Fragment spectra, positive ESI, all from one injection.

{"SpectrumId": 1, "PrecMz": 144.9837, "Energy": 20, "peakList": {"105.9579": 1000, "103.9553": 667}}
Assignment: Likely inorganic or metal-containing ion. This scan alone may not settle the call. Eluted at 13.2 min.

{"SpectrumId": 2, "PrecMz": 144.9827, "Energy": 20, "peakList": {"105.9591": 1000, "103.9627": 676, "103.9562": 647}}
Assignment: Tentative composition C5H2N2NaS+. This scan alone may not settle the call. Much of the strong signal is not assigned to this ion. Eluted at 13.2 min.

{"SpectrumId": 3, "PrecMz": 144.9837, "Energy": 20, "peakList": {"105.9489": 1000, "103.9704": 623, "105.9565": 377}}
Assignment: Tentative composition C5H2N2NaS+. This scan alone may not settle the call. Much of the strong signal is not assigned to this ion. Eluted at 13.2 min.

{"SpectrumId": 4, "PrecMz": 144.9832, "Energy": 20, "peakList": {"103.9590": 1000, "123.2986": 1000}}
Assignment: Tentative composition C5H2N2NaS+. This scan alone may not settle the call. Much of the strong signal is not assigned to this ion. Eluted at 13.2 min.

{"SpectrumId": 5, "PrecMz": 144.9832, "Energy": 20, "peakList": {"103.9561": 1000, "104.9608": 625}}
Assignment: Tentative composition C5H2N2NaS+. This scan alone may not settle the call. Much of the strong signal is not assigned to this ion. Eluted at 13.2 min.

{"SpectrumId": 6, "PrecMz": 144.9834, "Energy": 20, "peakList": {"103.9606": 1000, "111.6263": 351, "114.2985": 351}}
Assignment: Tentative composition C5H2N2NaS+. This scan alone may not settle the call. Much of the strong signal is not assigned to this ion. Eluted at 13.2 min.

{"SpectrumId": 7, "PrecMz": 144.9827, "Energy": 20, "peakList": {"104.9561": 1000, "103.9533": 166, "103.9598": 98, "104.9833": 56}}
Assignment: Tentative composition C5H2N2NaS+. This scan alone may not settle the call. Much of the strong signal is not assigned to this ion. Eluted at 13.2 min.

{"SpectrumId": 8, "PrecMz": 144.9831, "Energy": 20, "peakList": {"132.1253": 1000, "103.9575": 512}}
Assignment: Tentative composition C5H2N2NaS+. This scan alone may not settle the call. Much of the strong signal is not assigned to this ion. Eluted at 13.2 min.

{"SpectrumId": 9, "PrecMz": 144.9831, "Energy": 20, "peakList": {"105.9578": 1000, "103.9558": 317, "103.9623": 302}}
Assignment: Tentative composition C5H2N2NaS+. This scan alone may not settle the call. Much of the strong signal is not assigned to this ion. Eluted at 13.2 min.

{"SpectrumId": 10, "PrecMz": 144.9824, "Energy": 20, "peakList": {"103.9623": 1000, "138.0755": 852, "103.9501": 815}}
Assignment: Tentative composition C5H2N2NaS+. Much of the strong signal is not assigned to this ion. Eluted at 13.3 min.

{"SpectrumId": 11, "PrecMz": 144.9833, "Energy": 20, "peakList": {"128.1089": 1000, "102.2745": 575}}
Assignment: Tentative composition C5H2N2NaS+. This scan alone may not settle the call. Much of the strong signal is not assigned to this ion. Eluted at 13.3 min.

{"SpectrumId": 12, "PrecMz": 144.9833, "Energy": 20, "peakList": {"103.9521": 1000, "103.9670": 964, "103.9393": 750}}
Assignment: Likely inorganic or metal-containing ion. Eluted at 13.3 min.

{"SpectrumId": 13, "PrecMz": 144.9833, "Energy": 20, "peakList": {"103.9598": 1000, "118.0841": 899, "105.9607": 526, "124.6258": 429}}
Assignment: Likely inorganic or metal-containing ion. Eluted at 13.3 min.

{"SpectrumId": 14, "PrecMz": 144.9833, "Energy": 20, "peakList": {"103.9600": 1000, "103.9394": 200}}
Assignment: Likely inorganic or metal-containing ion. Eluted at 13.3 min.

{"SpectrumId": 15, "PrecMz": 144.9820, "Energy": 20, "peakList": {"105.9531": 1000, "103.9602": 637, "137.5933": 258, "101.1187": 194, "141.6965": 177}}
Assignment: Tentative composition C5H2N2NaS+. This scan alone may not settle the call. Much of the strong signal is not assigned to this ion. Eluted at 13.3 min.

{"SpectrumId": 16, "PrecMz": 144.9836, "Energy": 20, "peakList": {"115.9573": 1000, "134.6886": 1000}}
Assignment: Tentative composition C5H2N2NaS+. This scan alone may not settle the call. Much of the strong signal is not assigned to this ion. Eluted at 13.3 min.

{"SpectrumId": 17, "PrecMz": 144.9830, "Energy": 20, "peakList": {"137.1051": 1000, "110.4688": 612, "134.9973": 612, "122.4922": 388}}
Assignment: Tentative composition C5H2N2NaS+. This scan alone may not settle the call. Much of the strong signal is not assigned to this ion. Eluted at 13.3 min.

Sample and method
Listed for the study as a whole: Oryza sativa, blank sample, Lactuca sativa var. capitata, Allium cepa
Mass spectrometer: Waters Xevo G2 Q-Tof
Sample metadata: strain: B01167; biomaterial provider: National BioResource Project; organism: Glycine soja; tissue: seed
Data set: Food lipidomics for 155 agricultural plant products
